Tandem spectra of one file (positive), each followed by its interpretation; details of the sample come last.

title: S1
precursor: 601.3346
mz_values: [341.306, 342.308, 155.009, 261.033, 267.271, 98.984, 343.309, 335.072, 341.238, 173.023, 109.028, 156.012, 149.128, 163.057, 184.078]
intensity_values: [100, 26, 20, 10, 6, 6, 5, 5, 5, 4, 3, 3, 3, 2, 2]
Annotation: Likely the lipid LPI 18:0 (C27H53O12P, [M+H]+). RT = 6.8 min.
Peak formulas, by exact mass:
- m/z 98.984 H4O4P+
- m/z 335.072 C9H20O11P+
- m/z 341.306 C21H41O3+

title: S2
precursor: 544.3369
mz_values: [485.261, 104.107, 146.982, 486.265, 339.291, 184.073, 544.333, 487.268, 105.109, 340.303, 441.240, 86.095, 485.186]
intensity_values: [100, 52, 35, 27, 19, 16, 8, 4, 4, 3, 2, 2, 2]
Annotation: The ion is C26H52NNaO7P+. RT = 6.8 min

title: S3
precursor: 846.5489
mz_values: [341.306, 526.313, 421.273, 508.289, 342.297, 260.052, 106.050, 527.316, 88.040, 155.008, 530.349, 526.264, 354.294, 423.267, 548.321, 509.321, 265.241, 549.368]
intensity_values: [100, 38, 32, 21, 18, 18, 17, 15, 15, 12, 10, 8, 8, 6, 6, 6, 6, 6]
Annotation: Ion formula probably C44H81NO12P+. RT = 7.0 min.
Peak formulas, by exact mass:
- m/z 88.040 C3H6NO2+
- m/z 106.050 C3H8NO3+
- m/z 260.052 C6H15NO8P+
- m/z 341.306 C21H41O3+
- m/z 509.321 C25H50O8P+
- m/z 526.313 C24H49NO9P+
- m/z 548.321 C23H51NO11P+
- m/z 549.368 C32H54O5P+

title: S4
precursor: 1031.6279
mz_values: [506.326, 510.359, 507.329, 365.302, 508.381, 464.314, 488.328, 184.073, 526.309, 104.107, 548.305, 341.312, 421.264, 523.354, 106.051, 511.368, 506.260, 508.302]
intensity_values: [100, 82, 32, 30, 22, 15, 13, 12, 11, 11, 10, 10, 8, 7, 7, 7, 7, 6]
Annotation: Ion formula probably C47H98N2NaO16P2+. Another ion of the same compound would help confirm this. RT = 7.0 min.
Peak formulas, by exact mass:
- m/z 104.107 C5H14NO+

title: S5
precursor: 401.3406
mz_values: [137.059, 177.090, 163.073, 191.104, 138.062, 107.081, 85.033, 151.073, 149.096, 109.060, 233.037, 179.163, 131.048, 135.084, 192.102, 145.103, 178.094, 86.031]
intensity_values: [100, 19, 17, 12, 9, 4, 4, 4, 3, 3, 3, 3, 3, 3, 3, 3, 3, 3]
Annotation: Ion formula probably C27H45O2+. This scan alone may not settle the call. RT = 7.1 min.
Chance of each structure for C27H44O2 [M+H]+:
- CC(C)=CCCC(C)CCCC(C)CCCC1(C)CCc2cc(O)cc(C)c2O1, p=0.08
- CC(=CCCC(C)CCCC1(C)CCc2cc(O)cc(C)c2O1)CCCC(C)C, p=0.03
- something else, p=0.89
Peak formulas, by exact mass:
- m/z 137.059 C8H9O2+

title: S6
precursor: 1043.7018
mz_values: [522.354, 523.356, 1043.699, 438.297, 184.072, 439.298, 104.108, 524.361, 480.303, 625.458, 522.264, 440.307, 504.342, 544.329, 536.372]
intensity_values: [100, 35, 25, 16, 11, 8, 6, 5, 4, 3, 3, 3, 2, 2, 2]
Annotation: The ion is C52H105N2O14P2+. Much of the strong signal is not assigned to this ion. RT = 6.8 min

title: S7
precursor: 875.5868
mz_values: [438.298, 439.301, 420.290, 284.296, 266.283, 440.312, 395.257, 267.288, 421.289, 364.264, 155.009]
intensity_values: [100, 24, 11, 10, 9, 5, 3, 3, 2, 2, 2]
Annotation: Ion formula probably C42H89N2O12P2+. Another ion of the same compound would help confirm this. RT = 6.8 min.
Peak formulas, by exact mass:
- m/z 266.283 C18H36N+
- m/z 420.290 C28H38NO2+
- m/z 440.312 C21H47NO6P+

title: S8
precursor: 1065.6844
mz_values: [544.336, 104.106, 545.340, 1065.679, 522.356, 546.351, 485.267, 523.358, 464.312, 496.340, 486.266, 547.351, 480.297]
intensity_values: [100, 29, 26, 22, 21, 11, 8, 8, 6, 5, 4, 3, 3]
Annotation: The ion is C52H104N2NaO14P2+. Much of the strong signal is not assigned to this ion. RT = 6.8 min

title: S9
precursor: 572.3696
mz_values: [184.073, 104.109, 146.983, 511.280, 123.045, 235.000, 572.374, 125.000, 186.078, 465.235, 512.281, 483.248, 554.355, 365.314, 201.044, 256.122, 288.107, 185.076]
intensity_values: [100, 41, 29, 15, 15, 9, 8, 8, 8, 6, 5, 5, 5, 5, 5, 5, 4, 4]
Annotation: The ion is C30H55NO7P+. This scan alone may not settle the call. RT = 7.0 min

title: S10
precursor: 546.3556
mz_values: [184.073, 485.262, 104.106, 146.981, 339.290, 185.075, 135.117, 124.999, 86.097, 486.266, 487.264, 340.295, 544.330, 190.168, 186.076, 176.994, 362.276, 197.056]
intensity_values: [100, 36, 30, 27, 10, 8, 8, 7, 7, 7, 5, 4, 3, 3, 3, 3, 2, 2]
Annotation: Ion C28H53NO7P+, likely [M+H]+ of C28H52NO7P; structure open. Class: Glycerophospholipids. This scan alone may not settle the call. RT = 6.8 min.
Peak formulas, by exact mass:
- m/z 86.097 C5H12N+
- m/z 104.106 C5H14NO+
- m/z 124.999 C2H6O4P+
- m/z 135.117 C10H15+
- m/z 184.073 C5H15NO4P+
- m/z 339.290 C21H39O3+

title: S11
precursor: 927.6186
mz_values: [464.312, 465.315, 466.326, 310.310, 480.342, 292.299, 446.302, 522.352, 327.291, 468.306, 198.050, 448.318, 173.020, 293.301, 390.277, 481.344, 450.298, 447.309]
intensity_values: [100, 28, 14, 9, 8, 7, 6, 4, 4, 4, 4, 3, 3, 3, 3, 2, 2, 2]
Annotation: A weak lead: LPE O-18:2, C23H46NO6P, [2M+H]+. Another ion of the same compound would help confirm this. RT = 6.9 min.
Peak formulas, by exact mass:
- m/z 292.299 C20H38N+
- m/z 310.310 C20H40NO+
- m/z 446.302 C23H45NO5P+
- m/z 464.312 C23H47NO6P+
- m/z 480.342 C24H51NO6P+

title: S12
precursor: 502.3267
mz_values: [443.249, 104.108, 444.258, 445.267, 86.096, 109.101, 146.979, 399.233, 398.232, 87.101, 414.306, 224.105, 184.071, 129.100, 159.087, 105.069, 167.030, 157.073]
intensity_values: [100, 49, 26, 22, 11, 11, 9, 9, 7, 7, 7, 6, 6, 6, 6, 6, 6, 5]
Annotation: The ion is C24H50NNaO6P+. RT = 6.9 min

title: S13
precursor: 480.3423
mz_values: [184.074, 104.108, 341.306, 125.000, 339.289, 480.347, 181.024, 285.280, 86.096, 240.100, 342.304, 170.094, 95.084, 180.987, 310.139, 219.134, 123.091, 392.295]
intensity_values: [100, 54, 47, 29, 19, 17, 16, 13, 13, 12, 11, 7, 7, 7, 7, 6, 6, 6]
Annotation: By mass alone: 123.091 C7H11N2+, 86.096 C5H12N+. No formula scored well. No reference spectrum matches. RT = 7.0 min

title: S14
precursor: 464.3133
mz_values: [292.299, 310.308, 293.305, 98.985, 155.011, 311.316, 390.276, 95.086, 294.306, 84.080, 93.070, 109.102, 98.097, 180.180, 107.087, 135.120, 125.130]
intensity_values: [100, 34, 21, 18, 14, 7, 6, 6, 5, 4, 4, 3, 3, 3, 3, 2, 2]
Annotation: A weak lead: LPE O-18:2, C23H46NO6P, [M+H]+. This scan alone may not settle the call. RT = 6.9 min.
Peak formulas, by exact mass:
- m/z 95.086 C7H11+
- m/z 98.985 H4O4P+
- m/z 292.299 C20H38N+
- m/z 390.276 C20H41NO4P+

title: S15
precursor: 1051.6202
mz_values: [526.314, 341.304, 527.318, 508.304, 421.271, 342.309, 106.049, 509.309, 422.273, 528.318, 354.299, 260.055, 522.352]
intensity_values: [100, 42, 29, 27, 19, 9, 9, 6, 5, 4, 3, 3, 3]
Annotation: The ion is C48H97N2O18P2+. Much of the strong signal is not assigned to this ion. RT = 7.0 min

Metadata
Organism or sample type: Mus musculus
MS platform: maXis
Study design: Antibiotic-treated mice were gavaged with individual bile acids (glycocholic, taurocholic, tyrosocholic, or a phenylalanocholic/leucocholic/tyrosocholic mix) or vehicle. Tissues and blood from many body sites were profiled by LC-MS to map bile acid distribution.
This injection: material: colon; method: C18 reverse phase, ESI positive, maXis Impact HD; treatment: gavage of Taurocholic acid; health: healthy; background: antibiotic treated (ampicillin, vancomycin, neomycin, metronidazole); extract: methanol-water (7:3)
Data set: Antibiotic Mice All Tissue
Repository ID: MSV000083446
